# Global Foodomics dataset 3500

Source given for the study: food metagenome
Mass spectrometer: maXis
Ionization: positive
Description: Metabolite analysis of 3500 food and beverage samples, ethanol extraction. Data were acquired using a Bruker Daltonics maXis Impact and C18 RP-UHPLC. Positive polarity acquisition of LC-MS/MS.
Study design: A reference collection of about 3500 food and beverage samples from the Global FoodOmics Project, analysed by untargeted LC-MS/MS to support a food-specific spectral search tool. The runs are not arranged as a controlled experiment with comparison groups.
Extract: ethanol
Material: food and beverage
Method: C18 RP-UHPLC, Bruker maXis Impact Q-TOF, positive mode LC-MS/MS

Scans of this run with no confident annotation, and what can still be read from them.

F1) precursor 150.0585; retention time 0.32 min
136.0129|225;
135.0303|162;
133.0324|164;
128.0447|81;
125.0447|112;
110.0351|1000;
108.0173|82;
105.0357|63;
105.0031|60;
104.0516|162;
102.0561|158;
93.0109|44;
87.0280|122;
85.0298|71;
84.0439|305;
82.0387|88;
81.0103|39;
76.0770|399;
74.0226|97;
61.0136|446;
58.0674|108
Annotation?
Ion formula C5H12NO2S+; adduct and structure open. This scan alone may not settle the call. Some main peaks are unassigned, so the spectrum may be mixed.

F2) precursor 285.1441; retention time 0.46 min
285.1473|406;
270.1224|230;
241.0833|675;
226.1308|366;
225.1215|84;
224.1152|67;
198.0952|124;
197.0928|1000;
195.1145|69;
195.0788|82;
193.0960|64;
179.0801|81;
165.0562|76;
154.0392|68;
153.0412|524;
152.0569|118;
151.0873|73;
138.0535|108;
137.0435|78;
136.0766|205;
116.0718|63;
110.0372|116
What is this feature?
[M+H]+ of C13H20N2O5, probably Palythene, CC=CNC1=C(OC)C(=NCC(=O)O)CC(O)(CO)C1. Class: Carboxylic acids and derivatives.
Fragment ions: 110.0372 C6H6O2+• | 136.0766 C8H10NO+ (C5H11NO4 lost) | 151.0873 C8H11N2O+ (C5H10O4 lost) | 197.0928 C9H13N2O3+ (C4H8O2 lost) | 226.1308 C11H18N2O3+• | 270.1224 C12H18N2O5+• | 285.1473 C13H21N2O5+ (precursor)
Chance of each structure for C13H20N2O5 [M+H]+: Palythene, CC=CNC1=C(OC)C(=NCC(=O)O)CC(O)(CO)C1 86% | none of these 14%

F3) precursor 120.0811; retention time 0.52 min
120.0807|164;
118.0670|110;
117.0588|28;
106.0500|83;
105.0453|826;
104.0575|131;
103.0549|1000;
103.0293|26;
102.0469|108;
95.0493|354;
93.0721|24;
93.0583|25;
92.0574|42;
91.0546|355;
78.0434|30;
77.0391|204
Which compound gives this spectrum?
Ion formula C8H10N+; adduct and structure open. This scan alone may not settle the call.
Fragment ions: 77.0391 C6H5+ (C2H5N lost) | 91.0546 C7H7+ (CH3N lost) | 102.0469 C8H6+• | 103.0549 C8H7+ (NH3 lost) | 120.0807 C8H10N+ (precursor)

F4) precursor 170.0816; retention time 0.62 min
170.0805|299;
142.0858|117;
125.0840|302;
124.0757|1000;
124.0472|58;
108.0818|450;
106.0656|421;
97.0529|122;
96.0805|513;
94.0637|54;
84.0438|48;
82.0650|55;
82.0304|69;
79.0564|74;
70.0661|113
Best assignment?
C8H12NO3+; most likely C8H11NO3 as [M+H]+. No structure assigned.
Fragment ions: 70.0661 C4H8N+ (C4H4O3 lost) | 82.0650 C5H8N+ (C3H4O3 lost) | 84.0438 C4H6NO+ (C4H6O2 lost) | 96.0805 C6H10N+ (C2H2O3 lost) | 106.0656 C7H8N+ (CH2O2 + H2O lost) | 108.0818 C7H10N+ (CH2O3 lost) | 124.0757 C7H10NO+ (CH2O2 lost) | 142.0858 C7H12NO2+ (CO lost) | 170.0805 C8H12NO3+ (precursor)

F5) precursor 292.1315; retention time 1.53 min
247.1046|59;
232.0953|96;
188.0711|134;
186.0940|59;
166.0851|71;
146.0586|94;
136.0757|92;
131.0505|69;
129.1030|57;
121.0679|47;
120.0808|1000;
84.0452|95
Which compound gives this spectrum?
Low-mass fragments fit 136.0757 C8H10NO+, 129.1030 C6H13N2O+, 120.0808 C8H10N+. Often a marker: 120.0808 (phenylalanine immonium); isomers are possible.

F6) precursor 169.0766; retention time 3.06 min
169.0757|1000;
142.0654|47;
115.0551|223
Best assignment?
Tentatively Norharman, c1ccc2c(c1)[nH]c1cnccc12 (C11H8N2, [M+H]+). Class: Indoles and derivatives.
Fragment ions: 115.0551 C9H7+ (C2H2N2 lost) | 142.0654 C10H8N+ (HCN lost) | 169.0757 C11H9N2+ (precursor)
Chance of each structure for C11H8N2 [M+H]+: Norharman, c1ccc2c(c1)[nH]c1cnccc12 54% | 5-Carboline, c1ccc2c(c1)[nH]c1ccncc12 4% | none of these 42%

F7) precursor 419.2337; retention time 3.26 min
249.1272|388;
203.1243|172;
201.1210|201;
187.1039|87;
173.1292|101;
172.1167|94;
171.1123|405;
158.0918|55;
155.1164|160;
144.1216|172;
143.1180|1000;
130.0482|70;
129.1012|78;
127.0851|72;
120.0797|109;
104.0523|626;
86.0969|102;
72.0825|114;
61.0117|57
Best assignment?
Low-mass fragments fit 173.1292 C8H17N2O2+, 143.1180 C7H15N2O+, 86.0969 C5H12N+.

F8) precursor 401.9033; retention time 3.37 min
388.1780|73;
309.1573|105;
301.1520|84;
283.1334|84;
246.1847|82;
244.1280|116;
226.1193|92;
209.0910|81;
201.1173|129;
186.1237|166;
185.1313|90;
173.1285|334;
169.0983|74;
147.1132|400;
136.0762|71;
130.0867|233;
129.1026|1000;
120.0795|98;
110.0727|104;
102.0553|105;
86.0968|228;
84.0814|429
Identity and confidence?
Low-mass fragments fit 173.1285 C8H17N2O2+, 147.1132 C6H15N2O2+, 136.0762 C8H10NO+, 130.0867 C6H12NO2+, 129.1026 C6H13N2O+, 102.0553 C4H8NO2+, 86.0968 C5H12N+, 84.0814 C5H10N+. Often a marker: 86.0968 (leucine or isoleucine immonium), 84.0814 (lysine or pipecolate immonium); isomers are possible.

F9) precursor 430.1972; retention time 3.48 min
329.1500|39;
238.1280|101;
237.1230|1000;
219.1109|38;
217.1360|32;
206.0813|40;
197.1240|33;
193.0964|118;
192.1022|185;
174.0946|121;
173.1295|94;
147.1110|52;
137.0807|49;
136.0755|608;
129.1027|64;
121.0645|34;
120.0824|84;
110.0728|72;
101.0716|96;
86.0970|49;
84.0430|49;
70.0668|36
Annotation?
Likely Thr-Tyr-Phe, CC(O)C(N)C(=O)NC(Cc1ccc(O)cc1)C(=O)NC(Cc1ccccc1)C(=O)O or a close isomer (C22H27N3O6, [M+H]+).
Fragment ions: 86.0970 C5H12N+ | 101.0716 C4H9N2O+ | 129.1027 C6H13N2O+ | 136.0755 C8H10NO+ | 173.1295 C8H17N2O2+ | 192.1022 C11H14NO2+ | 206.0813 C11H12NO3+ | 237.1230 C12H17N2O3+ (C10H11NO3 lost)
Chance of each structure for C22H27N3O6 [M+H]+: Thr-Tyr-Phe, CC(O)C(N)C(=O)NC(Cc1ccc(O)cc1)C(=O)NC(Cc1ccccc1)C(=O)O 71% | none of these 29%

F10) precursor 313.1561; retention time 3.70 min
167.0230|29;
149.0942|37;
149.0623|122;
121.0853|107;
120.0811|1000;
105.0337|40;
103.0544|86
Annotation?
Tentatively Phe-Phe, NC(Cc1ccccc1)C(=O)NC(Cc1ccccc1)C(=O)O or a related isomer (C18H20N2O3, [M+H]+). Class: Carboxylic acids and derivatives.
Fragment ions: 103.0544 C8H7+ | 105.0337 C7H5O+ | 120.0811 C8H10N+ (C10H11NO3 lost)
Chance of each structure for C18H20N2O3 [M+H]+: Phe-Phe, NC(Cc1ccccc1)C(=O)NC(Cc1ccccc1)C(=O)O 64% | NC(Cc1ccccc1)C(=O)NCCOC(=O)c1ccccc1 (in silico) 4% | none of these 32%

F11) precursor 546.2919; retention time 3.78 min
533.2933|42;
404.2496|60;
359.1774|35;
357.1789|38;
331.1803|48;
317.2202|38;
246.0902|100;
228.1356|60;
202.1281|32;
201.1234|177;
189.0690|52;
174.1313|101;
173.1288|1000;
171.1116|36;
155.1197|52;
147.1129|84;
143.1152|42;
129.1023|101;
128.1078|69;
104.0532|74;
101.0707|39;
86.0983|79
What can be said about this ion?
Ion formula probably C27H40N5O7+. This spectrum alone may not be enough to confirm it.
Fragment ions: 128.1078 C7H14NO+ | 129.1023 C6H13N2O+ | 147.1129 C6H15N2O2+ | 173.1288 C8H17N2O2+ | 201.1234 C9H17N2O3+ | 246.0902 C15H10N4+• | 404.2496 C17H34N5O6+ (C10H6O lost)
Chance of each structure for C27H39N5O7 [M+H]+: CC(C)C(NC(=O)C1CCCN1C(=O)C(CO)NC(=O)C1CCCN1C(=O)C(N)Cc1ccccc1)C(=O)O (in silico) 10% | none of these 90%

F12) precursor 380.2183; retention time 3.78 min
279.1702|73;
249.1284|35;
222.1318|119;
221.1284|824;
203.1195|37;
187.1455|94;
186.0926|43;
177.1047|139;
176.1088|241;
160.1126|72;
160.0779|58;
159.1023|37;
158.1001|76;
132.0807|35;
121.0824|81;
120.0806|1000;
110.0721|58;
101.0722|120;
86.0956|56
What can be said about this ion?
Tentatively Thr-Ile-Phe, CCC(C)C(NC(=O)C(N)C(C)O)C(=O)NC(Cc1ccccc1)C(=O)O or a related isomer (C19H29N3O5, [M+H]+). Class: Polypeptides. This scan alone may not settle the call.
Fragment ions: 86.0956 C5H12N+ | 110.0721 C5H8N3+ | 120.0806 C8H10N+ | 160.1126 C11H14N+ | 186.0926 C12H12NO+ (C7H18N2O4 lost) | 221.1284 C12H17N2O2+ (C7H13NO3 lost) | 279.1702 C15H23N2O3+ (C4H7NO2 lost)
Chance of each structure for C19H29N3O5 [M+H]+: Thr-Ile-Phe, CCC(C)C(NC(=O)C(N)C(C)O)C(=O)NC(Cc1ccccc1)C(=O)O 7% | Ile-Thr-Phe, CCC(C)C(N)C(=O)NC(C(=O)NC(Cc1ccccc1)C(=O)O)C(C)O 4% | Leu-Thr-Phe, CC(C)CC(N)C(=O)NC(C(=O)NC(Cc1ccccc1)C(=O)O)C(C)O 4% | Thr-Leu-Phe, CC(C)CC(NC(=O)C(N)C(C)O)C(=O)NC(Cc1ccccc1)C(=O)O 3% | none of these 82%

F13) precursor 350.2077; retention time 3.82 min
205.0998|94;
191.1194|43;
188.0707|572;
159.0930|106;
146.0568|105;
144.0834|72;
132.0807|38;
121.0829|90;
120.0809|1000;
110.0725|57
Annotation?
Tentatively Ala-Phe-Leu, CC(C)CC(NC(=O)C(Cc1ccccc1)NC(=O)C(C)N)C(=O)O or a related isomer (C18H27N3O4, [M+H]+).
Fragment ions: 120.0809 C8H10N+ | 146.0568 C4H8N3O3+ | 188.0707 C11H10NO2+ (C7H18N2O2 lost)
Chance of each structure for C18H27N3O4 [M+H]+: Ala-Phe-Leu, CC(C)CC(NC(=O)C(Cc1ccccc1)NC(=O)C(C)N)C(=O)O 6% | Ala-Phe-Ile, CCC(C)C(NC(=O)C(Cc1ccccc1)NC(=O)C(C)N)C(=O)O 4% | none of these 90%

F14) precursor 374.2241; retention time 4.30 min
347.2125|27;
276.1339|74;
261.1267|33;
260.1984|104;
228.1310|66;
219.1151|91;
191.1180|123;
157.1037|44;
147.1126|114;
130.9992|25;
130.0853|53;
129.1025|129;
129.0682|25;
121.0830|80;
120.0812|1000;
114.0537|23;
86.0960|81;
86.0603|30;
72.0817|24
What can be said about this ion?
Low-mass fragments fit 147.1126 C6H15N2O2+, 129.1025 C6H13N2O+, 120.0812 C8H10N+, 86.0960 C5H12N+. Often a marker: 120.0812 (phenylalanine immonium); isomers are possible.

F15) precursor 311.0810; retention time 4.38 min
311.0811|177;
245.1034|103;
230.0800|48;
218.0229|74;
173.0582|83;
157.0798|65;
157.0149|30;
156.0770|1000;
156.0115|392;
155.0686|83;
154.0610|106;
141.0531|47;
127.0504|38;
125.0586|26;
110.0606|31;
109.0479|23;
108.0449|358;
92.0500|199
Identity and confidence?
[M+H]+ of C12H14N4O4S, probably Sulfadimethoxine, COc1cc(NS(=O)(=O)c2ccc(N)cc2)nc(OC)n1. Class: Benzene and substituted derivatives.
Fragment ions: 92.0500 C6H6N+ from *c1ccc(N)cc1 | 108.0449 C6H6NO+ | 154.0610 C6H8N3O2+ from *Nc1cc(OC)nc(OC)n1 | 156.0115 C6H6NO2S+ from *S(=O)(=O)c1ccc(N)cc1 | 156.0770 C6H10N3O2+ from *Nc1cc(OC)nc(OC)n1 | 218.0229 C6H8N3O4S+ from *S(=O)(=O)Nc1cc(OC)nc(OC)n1 | 245.1034 C12H13N4O2+ (H2O2S lost) | 311.0811 C12H15N4O4S+ (precursor)
Chance of each structure for C12H14N4O4S [M+H]+: Sulfadimethoxine, COc1cc(NS(=O)(=O)c2ccc(N)cc2)nc(OC)n1 79% | sulphamoprine, COc1cc(OC)nc(NS(=O)(=O)c2ccc(N)cc2)n1 9% | Sulfadoxine, COc1ncnc(NS(=O)(=O)c2ccc(N)cc2)c1OC 5% | none of these 7%

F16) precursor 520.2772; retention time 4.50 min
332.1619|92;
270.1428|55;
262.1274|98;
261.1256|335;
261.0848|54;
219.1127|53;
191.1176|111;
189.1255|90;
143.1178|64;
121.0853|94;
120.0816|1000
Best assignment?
Ion formula probably C24H42NO11+. This ion alone may not settle the call.

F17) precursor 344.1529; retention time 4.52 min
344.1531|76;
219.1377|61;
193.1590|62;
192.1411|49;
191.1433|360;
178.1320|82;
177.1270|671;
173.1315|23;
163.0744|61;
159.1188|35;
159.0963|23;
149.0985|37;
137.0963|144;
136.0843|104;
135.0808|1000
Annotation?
Ion formula probably C16H26NO5S+.
Fragment ions: 135.0808 C9H11O+ | 137.0963 C9H13O+ | 177.1270 C12H17O+ (C4H9NO4S lost) | 191.1433 C13H19O+ (C3H7NO4S lost) | 192.1411 C9H22NOS+ (C7H4O4 lost) | 193.1590 C13H21O+ (C3H5NO4S lost) | 219.1377 C14H19O2+ (C2H7NO3S lost) | 344.1531 C16H26NO5S+ (precursor)

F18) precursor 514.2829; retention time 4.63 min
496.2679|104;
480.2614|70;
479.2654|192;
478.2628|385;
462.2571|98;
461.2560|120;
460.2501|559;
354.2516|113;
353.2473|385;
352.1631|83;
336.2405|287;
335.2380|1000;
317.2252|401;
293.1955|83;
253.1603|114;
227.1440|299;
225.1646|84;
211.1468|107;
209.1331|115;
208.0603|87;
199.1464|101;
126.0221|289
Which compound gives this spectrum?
Tentatively 7-oxo-taurodeoxycholate, CC(CCC(=O)NCCS(=O)(=O)O)C1CCC2C3C(=O)CC4CC(O)CCC4(C)C3CC(O)C12C (C26H43NO7S, [M+H]+). Class: Steroids and steroid derivatives.
Fragment ions: 126.0221 C2H8NO3S+ | 208.0603 C10H10NO4+ | 209.1331 C16H17+ | 225.1646 C17H21+ | 227.1440 C16H19O+ | 293.1955 C14H29O6+ | 335.2380 C24H31O+ (C2H13NO6S lost) | 353.2473 C24H33O2+ (C2H11NO5S lost) | 460.2501 C23H40O7S+• | 478.2628 C26H40NO5S+ (2 H2O lost)
Chance of each structure for C26H43NO7S [M+H]+: 7-oxo-taurodeoxycholate, CC(CCC(=O)NCCS(=O)(=O)O)C1CCC2C3C(=O)CC4CC(O)CCC4(C)C3CC(O)C12C 69% | none of these 31%

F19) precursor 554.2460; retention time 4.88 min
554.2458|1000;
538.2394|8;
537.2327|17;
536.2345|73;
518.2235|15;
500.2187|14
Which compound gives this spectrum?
Ranked ion formulas (unconfirmed): C23H40NO14+, score 0.75. The first would be C23H39NO14 as [M+H]+. If C23H40NO14+: main product ions: 536.2345 C23H38NO13+, 518.2235 C23H36NO12+. Mass differences fit H2O to 536.2345, 2 H2O to 518.2235.

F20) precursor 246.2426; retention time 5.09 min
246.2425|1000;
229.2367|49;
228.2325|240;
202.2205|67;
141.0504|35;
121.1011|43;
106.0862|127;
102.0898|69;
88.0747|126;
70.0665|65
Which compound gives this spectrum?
Ion formula C14H32NO2+; adduct and structure open. This scan alone may not settle the call.

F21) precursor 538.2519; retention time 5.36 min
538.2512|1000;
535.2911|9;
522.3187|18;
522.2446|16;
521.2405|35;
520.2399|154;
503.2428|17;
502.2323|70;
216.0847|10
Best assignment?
Mass differences fit 2 H2O to 502.2323.

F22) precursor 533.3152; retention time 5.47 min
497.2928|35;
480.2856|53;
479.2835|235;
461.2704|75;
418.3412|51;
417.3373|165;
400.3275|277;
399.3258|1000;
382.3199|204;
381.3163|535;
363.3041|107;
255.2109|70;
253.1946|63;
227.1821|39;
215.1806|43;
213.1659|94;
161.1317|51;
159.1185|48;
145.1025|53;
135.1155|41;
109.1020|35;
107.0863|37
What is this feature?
Ion formula C27H49O8S+; adduct and structure open.
